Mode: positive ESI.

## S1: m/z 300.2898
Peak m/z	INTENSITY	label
56.0498	2	C3H6N+
57.0694	1	C4H9+
60.0465	2
67.0562	2
89.0591	4
121.0987	2
123.1253	1
130.9377	3
153.1304	2
177.1104	3
180.9758	3
214.1214	3
215.1288	3
216.1412	2
254.2833	10	C17H36N+ (CH2O2 lost)
270.2772	23	C17H36NO+ (CH2O lost)
282.2802	27	C18H36NO+ (H2O lost)
282.3115	4
283.1724	9
283.2603	2
283.2763	6
300.2884	100	C18H38NO2+ precursor
Interpretation: Ion C18H38NO2+, likely [M+H]+ of C18H37NO2; structure open. (p = 0.72). It comes off at 2.4 min.

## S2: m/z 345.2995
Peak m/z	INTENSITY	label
57.0723	7
71.0869	6
81.0709	3
83.0860	2
85.1018	4
95.0858	5	C7H11+
109.1011	3
123.1168	3
137.1322	2
235.2408	2
253.2520	28	C17H33O+ (C3H8O3 lost)
262.9812	3
271.2625	6	C17H35O2+ (C3H6O2 lost)
327.2891	100	C20H39O3+ (H2O lost)
328.0808	2
345.2995	24	C20H41O4+ precursor
Interpretation: A weak lead: MG 17:0, C20H40O4, [M+H]+. (p = 0.62). It comes off at 3.1 min.

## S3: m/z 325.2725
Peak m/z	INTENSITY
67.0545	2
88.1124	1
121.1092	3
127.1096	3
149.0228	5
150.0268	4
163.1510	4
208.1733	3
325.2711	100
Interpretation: Best ion formula, uncertain: C20H37O3+. This ion alone may not settle the call. It comes off at 2.8 min.

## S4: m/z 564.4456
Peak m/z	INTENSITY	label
309.2774	100	C20H37O2+
547.4183	21	C30H59O8+ (NH3 lost)
564.4437	56	C30H62NO8+ precursor
Interpretation: Likely CCCCCCCCC=CCCCCCCCC(=O)OCCOCCOCCOCCOCCOCCO or a close isomer (C30H58O8, [M+NH4]+). (p = 0.74). It comes off at 3.0 min.
Chance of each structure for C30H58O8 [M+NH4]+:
- CCCCCCCCC=CCCCCCCCC(=O)OCCOCCOCCOCCOCCOCCO, p=74%
- other, p=26%

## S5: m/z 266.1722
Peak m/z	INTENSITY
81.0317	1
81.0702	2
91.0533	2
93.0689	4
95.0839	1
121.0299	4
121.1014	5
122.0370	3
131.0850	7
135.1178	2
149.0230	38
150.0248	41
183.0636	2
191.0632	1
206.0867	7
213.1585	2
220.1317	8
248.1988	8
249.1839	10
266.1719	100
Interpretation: Losses from the precursor: C2H6O to 220.1317. Low-mass fragments fit 81.0702 C6H9+. It comes off at 2.4 min.

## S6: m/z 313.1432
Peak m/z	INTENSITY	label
65.0421	3
91.0546	67	C7H7+
121.0292	5	C7H5O2+
149.0235	100	C8H5O3+
205.0869	15	C12H13O3+
210.9291	2
239.0688	2
253.0702	2
313.1423	11	C19H21O4+ precursor
Interpretation: [M+H]+ of C19H20O4; a weak lead is Benzyl butyl phthalate, CCCCOC(=O)c1ccccc1C(=O)OCc1ccccc1 or something close to it. (p = 0.51). It comes off at 3.0 min.
Chance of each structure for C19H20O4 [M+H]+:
- Benzyl butyl phthalate, CCCCOC(=O)c1ccccc1C(=O)OCc1ccccc1, p=51%
- other, p=49%

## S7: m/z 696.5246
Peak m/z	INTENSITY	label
133.0859	2
177.1110	1
309.2784	46	C20H37O2+
353.3080	1
635.4771	1
679.4988	14	C36H71O11+ (NH3 lost)
694.2805	1
696.5273	100	C36H74NO11+ precursor
Interpretation: [M+NH4]+ of C36H70O11; a weak lead is CCCCCCCCC=CCCCCCCCC(=O)OCCOCCOCCOCCOCCOCCOCCOCCOCCO or something close to it. (p = 0.59). It comes off at 2.9 min.
Chance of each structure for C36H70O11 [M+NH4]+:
- CCCCCCCCC=CCCCCCCCC(=O)OCCOCCOCCOCCOCCOCCOCCOCCOCCO, p=59%
- other, p=41%

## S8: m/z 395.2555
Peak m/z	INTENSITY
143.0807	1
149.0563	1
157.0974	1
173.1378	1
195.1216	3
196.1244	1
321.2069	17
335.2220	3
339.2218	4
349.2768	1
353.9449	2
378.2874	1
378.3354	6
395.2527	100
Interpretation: Best ion formula, uncertain: C21H40KO4+. This ion alone may not settle the call. It comes off at 2.9 min.

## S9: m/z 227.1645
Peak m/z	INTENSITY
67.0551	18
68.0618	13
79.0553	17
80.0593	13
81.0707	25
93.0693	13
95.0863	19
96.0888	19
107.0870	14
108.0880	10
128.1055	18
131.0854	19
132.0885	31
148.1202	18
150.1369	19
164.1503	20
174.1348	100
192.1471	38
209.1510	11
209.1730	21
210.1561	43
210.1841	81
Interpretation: Best ion formula, uncertain: C13H23O3+. The call may need more than this one scan. Some main peaks are unassigned, so the spectrum may be mixed. It comes off at 3.0 min.

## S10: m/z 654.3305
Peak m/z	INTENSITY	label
337.0239	3
393.0874	4
469.1181	2
525.1815	13	C25H35O8P2+
581.2444	43	C29H43O8P2+ (C4H11N lost)
637.3065	100	C33H51O8P2+ (NH3 lost)
654.3320	17	C33H54NO8P2+ precursor
Interpretation: Best ion formula, uncertain: C33H54NO8P2+. (p = 0.51). It comes off at 2.5 min.
Chance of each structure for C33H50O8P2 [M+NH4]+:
- CC(C)(C)c1ccc(OP2(=O)OCC3(CO2)COP(=O)(Oc2ccc(C(C)(C)C)cc2C(C)(C)C)OC3)c(C(C)(C)C)c1, p=38%
- other, p=62%

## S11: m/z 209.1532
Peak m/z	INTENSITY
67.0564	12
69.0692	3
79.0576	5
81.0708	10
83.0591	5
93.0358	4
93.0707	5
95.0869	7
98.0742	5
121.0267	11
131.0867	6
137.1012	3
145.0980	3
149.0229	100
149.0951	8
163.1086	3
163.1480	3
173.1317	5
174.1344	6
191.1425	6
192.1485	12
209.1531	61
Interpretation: Best ion formula, uncertain: C13H21O2+. This ion alone may not settle the call. Some main peaks are unassigned, so the spectrum may be mixed. It comes off at 3.1 min.

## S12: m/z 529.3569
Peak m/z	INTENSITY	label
81.0447	1
122.0707	39	C6H8N3+
126.0369	2	C6H8NS+
341.3068	1
408.2916	38
469.2525	1
527.6655	1
529.3574	100	C30H49N4O2S+ precursor
Interpretation: Ion C30H49N4O2S+, likely [M]+ of C30H49N4O2S; structure open. Likely class: Diazines. (p = 0.88). It comes off at 2.4 min.
Chance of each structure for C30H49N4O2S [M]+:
- CCCCCCCCC=CCCCCCCCC(=O)OCCc1sc[n+](Cc2cnc(C)nc2N)c1C (in silico), p=14%
- other, p=86%

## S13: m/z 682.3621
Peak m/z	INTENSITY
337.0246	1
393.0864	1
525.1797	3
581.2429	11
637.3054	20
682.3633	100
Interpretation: Tentative formulas, best first: C31H56NO15+ (score 0.33, explains 100%). Losses from the precursor: C2H7N to 637.3054. It comes off at 2.5 min.

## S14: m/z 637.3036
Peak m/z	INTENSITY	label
337.0239	9
393.0862	10	C15H23O8P2+
469.1173	6	C21H27O8P2+
525.1807	29	C25H35O8P2+
581.2437	83	C29H43O8P2+ (C4H8 lost)
637.3062	100	C33H51O8P2+ precursor
Interpretation: Best ion formula, uncertain: C33H51O8P2+. This ion alone may not settle the call. (p = 0.61). It comes off at 2.5 min.

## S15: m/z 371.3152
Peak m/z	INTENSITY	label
57.0718	11
59.0618	7
71.0847	11	C5H11+
83.0500	6	C5H7O+
101.0594	24	C5H9O2+
111.0450	31	C6H7O2+
129.0547	100	C6H9O3+
147.0641	16	C6H11O4+
241.1770	24
248.9866	6
259.1909	38	C14H27O4+
266.9951	20
268.9773	10
285.0153	7
310.3084	8
326.0003	7
353.3008	9
353.3179	6
355.0695	34
355.2259	8
356.2195	6
371.3138	61	C22H43O4+ precursor
Interpretation: Ion C22H43O4+, likely [M+H]+ of C22H42O4; structure open. Likely class: Fatty Acyls. (p = 0.95). It comes off at 2.9 min.
Chance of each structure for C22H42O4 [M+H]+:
- Di(2-ethylhexyl) adipate, CCCCC(CC)COC(=O)CCCCC(=O)OCC(CC)CCCC, p=30%
- Dioctyl adipate, CCCCCCCCOC(=O)CCCCC(=O)OCCCCCCCC, p=10%
- other, p=60%

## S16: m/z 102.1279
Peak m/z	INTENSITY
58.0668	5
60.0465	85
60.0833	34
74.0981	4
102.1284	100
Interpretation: Best ion formula, uncertain: C6H16N+. It comes off at 2.6 min.

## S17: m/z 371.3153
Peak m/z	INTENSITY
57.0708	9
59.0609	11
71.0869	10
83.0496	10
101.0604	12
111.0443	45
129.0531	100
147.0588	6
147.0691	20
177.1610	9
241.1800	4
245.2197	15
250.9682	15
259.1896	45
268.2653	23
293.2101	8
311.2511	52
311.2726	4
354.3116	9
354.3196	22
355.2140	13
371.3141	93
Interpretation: Ion formula C22H43O4+; adduct and structure open. A better scan would help confirm this. It comes off at 2.4 min.

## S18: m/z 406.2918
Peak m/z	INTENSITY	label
248.1621	18	C13H23NNaO2+
266.1715	39	C13H25NNaO3+
283.2631	2	C18H35O2+
406.2930	100	C22H41NNaO4+ precursor
Interpretation: Best ion formula, uncertain: C22H41NNaO4+. (p = 0.69). It comes off at 3.1 min.

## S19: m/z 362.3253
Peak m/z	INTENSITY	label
57.0721	5
71.0870	4
81.0710	3
85.1020	3
95.0860	3
109.1014	2
123.1162	2
253.2520	28	C17H33O+
271.2634	6	C17H35O2+ (C3H9NO2 lost)
327.2891	100	C20H39O3+ (H2O + NH3 lost)
345.2999	55	C20H41O4+ (NH3 lost)
Interpretation: Probably MG 17:0, C20H40O4, as [M+NH4]+. (p = 0.83). It comes off at 3.2 min.

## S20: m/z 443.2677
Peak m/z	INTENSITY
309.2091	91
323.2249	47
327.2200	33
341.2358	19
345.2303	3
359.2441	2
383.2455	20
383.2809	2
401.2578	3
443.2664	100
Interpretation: Tentative formulas, best first: C20H45O6P2+ (score 0.17, explains 100%). Losses from the precursor: C2H4O2 to 383.2455. It comes off at 3.2 min.

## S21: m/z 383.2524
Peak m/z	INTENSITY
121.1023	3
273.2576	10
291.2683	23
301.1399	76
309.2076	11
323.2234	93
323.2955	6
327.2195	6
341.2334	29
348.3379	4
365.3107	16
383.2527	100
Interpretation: Best ion formula, uncertain: C20H40KO4+. This ion alone may not settle the call. It comes off at 3.2 min.

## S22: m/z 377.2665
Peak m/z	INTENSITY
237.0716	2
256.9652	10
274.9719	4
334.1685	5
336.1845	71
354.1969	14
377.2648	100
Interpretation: Ion formula C21H38NaO4+; adduct and structure open. This ion alone may not settle the call. It comes off at 2.4 min.

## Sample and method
Sample origin: Homo sapiens
This injection: method: QTOF positive mode; strain: Huh7 Lok cell line; dose: 200 uM; genotype: GCKR knockdown; time: 24 h; treatment: oleic acid; medium: delipidated serum DMEM; material: cells
Study: Metabolomics Workbench ST000685 - GNPS - Lipidomics analysis for human liver cell lines
Repository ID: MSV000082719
